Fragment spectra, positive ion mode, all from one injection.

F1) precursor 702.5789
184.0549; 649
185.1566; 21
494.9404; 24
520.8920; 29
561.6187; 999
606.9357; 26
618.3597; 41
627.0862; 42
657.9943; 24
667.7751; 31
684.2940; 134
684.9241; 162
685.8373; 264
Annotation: Ion formula C40H78NO8+; adduct and structure open. The selected precursor is its M+2 isotope peak. Retention 3133 s.

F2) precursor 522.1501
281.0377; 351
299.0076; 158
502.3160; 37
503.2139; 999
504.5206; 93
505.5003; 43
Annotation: Likely siloxane background ion. This scan alone may not settle the call. Retention 3227 s.

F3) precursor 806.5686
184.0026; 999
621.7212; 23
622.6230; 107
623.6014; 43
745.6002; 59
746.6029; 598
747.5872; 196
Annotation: Probably PC 38:6, C46H80NO8P, as [M+H]+. This scan alone may not settle the call. Retention 3232 s.

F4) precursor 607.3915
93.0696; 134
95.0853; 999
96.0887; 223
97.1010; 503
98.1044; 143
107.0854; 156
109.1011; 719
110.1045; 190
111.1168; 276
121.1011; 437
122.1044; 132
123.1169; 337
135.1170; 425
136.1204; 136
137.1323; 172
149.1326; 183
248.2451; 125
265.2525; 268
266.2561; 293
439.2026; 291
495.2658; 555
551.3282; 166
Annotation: Likely formula C38H55O4P ([M+H]+, ion C38H56O4P+). This scan alone may not settle the call. Retention 3235 s.
Assigned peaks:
- 93.0696 = C7H9+
- 95.0853 = C7H11+
- 97.1010 = C7H13+
- 107.0854 = C8H11+
- 109.1011 = C8H13+
- 111.1168 = C8H15+
- 121.1011 = C9H13+
- 123.1169 = C9H15+
- 135.1170 = C10H15+
- 137.1323 = C10H17+
- 149.1326 = C11H17+
- 265.2525 = C18H33O+
- 439.2026 = C26H32O4P+ (C12H24 lost)
- 495.2658 = C30H40O4P+ (C8H16 lost)
- 551.3282 = C34H48O4P+ (C4H8 lost)
Possible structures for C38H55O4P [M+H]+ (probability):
- CC(C)(C)c1ccc(OP(=O)(Oc2ccc(C(C)(C)C)cc2C(C)(C)C)Oc2ccc(C(C)(C)C)cc2C(C)(C)C)cc1 (in silico) 0.13
- (2-tert-butylphenyl) bis(2,4-ditert-butylphenyl) phosphate, CC(C)(C)c1ccc(OP(=O)(Oc2ccccc2C(C)(C)C)Oc2ccc(C(C)(C)C)cc2C(C)(C)C)c(C(C)(C)C)c1 0.03
- something else 0.84

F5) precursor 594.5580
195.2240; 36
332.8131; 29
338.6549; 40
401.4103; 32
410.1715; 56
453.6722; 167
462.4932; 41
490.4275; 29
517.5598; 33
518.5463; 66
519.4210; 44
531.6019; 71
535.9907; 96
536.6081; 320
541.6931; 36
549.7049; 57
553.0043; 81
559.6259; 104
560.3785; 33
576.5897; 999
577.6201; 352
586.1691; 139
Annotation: Likely inorganic or metal-containing ion. Retention 3179 s.

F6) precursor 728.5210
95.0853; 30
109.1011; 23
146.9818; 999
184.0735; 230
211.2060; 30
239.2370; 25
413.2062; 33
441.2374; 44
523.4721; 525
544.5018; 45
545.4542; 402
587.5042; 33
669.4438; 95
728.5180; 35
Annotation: Likely formula C38H76NO8P ([M+Na]+, ion C38H76NNaO8P+). Class: Glycerophospholipids. Retention 3170 s.
Assigned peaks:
- 146.9818 = C2H5NaO4P+
- 441.2374 = C21H39NaO6P+
- 669.4438 = C35H67NaO8P+ (C3H9N lost)
- 728.5180 = precursor

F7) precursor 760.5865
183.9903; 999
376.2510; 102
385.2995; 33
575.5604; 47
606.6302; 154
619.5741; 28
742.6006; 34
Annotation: Tentative composition C42H83NO8P+. This scan alone may not settle the call. Retention 3206 s.

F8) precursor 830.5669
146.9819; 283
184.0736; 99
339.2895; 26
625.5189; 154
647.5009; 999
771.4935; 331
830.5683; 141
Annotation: Likely formula C46H82NO8P ([M+Na]+, ion C46H82NNaO8P+). Class: Glycerophospholipids. Retention 3268 s.
Assigned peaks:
- 146.9819 = C2H5NaO4P+
- 771.4935 = C43H73NaO8P+ (C3H9N lost)
- 830.5683 = precursor

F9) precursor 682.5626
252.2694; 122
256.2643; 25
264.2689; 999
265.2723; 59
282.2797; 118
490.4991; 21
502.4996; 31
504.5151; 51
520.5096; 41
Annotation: A weak lead: HexCer 34:1;O2, C40H77NO8, [M+H-H2O]+. Retention 3122 s.
Assigned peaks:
- 252.2694 = C17H34N+
- 264.2689 = C18H34N+
- 282.2797 = C18H36NO+
- 504.5151 = C34H66NO+ (C6H10O6 lost)
- 520.5096 = C34H66NO2+ (C6H10O5 lost)

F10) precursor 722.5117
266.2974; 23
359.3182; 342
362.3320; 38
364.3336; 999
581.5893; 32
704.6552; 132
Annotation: Ion formula C41H73NO7P+; adduct and structure open. Class: Glycerophospholipids. This scan alone may not settle the call. Retention 3204 s.
Assigned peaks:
- 359.3182 = C24H41NO+•

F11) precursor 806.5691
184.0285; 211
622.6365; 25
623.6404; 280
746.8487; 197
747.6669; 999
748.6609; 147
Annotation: Tentative composition C46H81NO8P+. Much of the strong signal is not assigned to this ion. Retention 3300 s.

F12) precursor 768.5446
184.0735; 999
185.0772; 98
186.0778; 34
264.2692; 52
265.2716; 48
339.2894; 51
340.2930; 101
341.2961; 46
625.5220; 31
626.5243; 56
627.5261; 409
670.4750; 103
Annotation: Tentative composition C43H77NO8P+. The selected precursor is its M+2 isotope peak. Retention 3247 s.

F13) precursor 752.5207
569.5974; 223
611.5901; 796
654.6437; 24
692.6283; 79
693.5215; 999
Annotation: Tentative composition C42H75NO8P+. This scan alone may not settle the call. Much of the strong signal is not assigned to this ion. Retention 3153 s.

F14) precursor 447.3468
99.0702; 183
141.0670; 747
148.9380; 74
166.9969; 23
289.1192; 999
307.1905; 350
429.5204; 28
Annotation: Tentative composition C28H47O4+. Much of the strong signal is not assigned to this ion. Retention 3288 s.

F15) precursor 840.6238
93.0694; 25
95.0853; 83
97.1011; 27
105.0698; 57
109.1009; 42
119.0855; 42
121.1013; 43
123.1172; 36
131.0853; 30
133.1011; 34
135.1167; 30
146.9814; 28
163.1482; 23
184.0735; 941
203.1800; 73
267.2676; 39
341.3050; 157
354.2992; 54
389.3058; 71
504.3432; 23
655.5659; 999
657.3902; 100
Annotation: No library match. Formula: undetermined. Fragments with one fitting formula: 105.0698 C8H9+, 95.0853 C7H11+. Retention 3253 s.

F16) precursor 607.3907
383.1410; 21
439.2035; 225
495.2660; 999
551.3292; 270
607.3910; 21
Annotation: Likely formula C38H55O4P ([M+H]+, ion C38H56O4P+). Class: Organic phosphoric acids and derivatives. Retention 3294 s.
Assigned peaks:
- 439.2035 = C26H32O4P+ (C12H24 lost)
- 495.2660 = C30H40O4P+ (C8H16 lost)
- 551.3292 = C34H48O4P+ (C4H8 lost)
- 607.3910 = precursor
Possible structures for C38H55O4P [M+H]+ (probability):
- CC(C)(C)c1ccc(OP(=O)(Oc2ccc(C(C)(C)C)cc2C(C)(C)C)Oc2ccc(C(C)(C)C)cc2C(C)(C)C)cc1 (in silico) 0.16
- (2-tert-butylphenyl) bis(2,4-ditert-butylphenyl) phosphate, CC(C)(C)c1ccc(OP(=O)(Oc2ccccc2C(C)(C)C)Oc2ccc(C(C)(C)C)cc2C(C)(C)C)c(C(C)(C)C)c1 0.04
- something else 0.80

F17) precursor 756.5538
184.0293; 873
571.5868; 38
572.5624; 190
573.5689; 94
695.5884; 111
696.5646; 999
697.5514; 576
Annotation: Tentative composition C42H79NO8P+. Class: Glycerophospholipids. This scan alone may not settle the call. Retention 3224 s.
Assigned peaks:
- 184.0293 = C8H9O3P+•
- 572.5624 = C35H74NO4+ (C7H5O4P lost)
- 697.5514 = C41H78O6P+ (CHNO2 lost)

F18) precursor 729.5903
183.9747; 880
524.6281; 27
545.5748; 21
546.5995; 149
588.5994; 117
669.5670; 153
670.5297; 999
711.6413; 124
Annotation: Likely formula C41H81N2O6P ([M+H]+, ion C41H82N2O6P+). This scan alone may not settle the call. Retention 3165 s.
Assigned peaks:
- 546.5995 = C38H76N+ (C3H6NO6P lost)
- 669.5670 = C39H78N2O4P+ (C2H4O2 lost)

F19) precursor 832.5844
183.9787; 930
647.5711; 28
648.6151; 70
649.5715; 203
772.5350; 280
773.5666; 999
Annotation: Tentative composition C48H83NO8P+. This scan alone may not settle the call. Retention 3274 s.

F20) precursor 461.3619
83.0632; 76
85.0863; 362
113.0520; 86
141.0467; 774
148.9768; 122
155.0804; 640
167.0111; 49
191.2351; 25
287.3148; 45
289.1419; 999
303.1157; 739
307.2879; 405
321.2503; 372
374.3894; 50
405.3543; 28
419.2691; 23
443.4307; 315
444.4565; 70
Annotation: Ion formula C29H49O4+; adduct and structure open. This scan alone may not settle the call. Much of the strong signal is not assigned to this ion. Retention 3221 s.

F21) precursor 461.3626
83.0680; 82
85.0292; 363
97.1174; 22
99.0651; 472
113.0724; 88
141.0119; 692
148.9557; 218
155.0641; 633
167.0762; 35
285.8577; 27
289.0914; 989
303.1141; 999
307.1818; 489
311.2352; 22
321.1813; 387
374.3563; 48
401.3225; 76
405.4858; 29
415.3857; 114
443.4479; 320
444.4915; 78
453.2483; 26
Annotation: Ion formula C29H49O4+; adduct and structure open. This scan alone may not settle the call. Much of the strong signal is not assigned to this ion. Retention 3120 s.

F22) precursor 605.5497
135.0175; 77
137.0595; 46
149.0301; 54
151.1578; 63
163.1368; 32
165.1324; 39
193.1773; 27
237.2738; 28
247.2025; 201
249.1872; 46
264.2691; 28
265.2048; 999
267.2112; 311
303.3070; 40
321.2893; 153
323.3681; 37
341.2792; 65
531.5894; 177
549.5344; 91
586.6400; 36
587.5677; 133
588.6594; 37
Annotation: Tentative composition C39H73O4+. Much of the strong signal is not assigned to this ion. Retention 3261 s.

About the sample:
Organism: Homo sapiens
Mass spectrometer: LTQ Orbitrap Velos
Sample metadata: method: lipidomics LC-MS/MS, positive mode, HSS T3, LTQ Orbitrap Velos; time: 0 h; treatment: mock infection (no virus); material: primary lung fibroblasts
Data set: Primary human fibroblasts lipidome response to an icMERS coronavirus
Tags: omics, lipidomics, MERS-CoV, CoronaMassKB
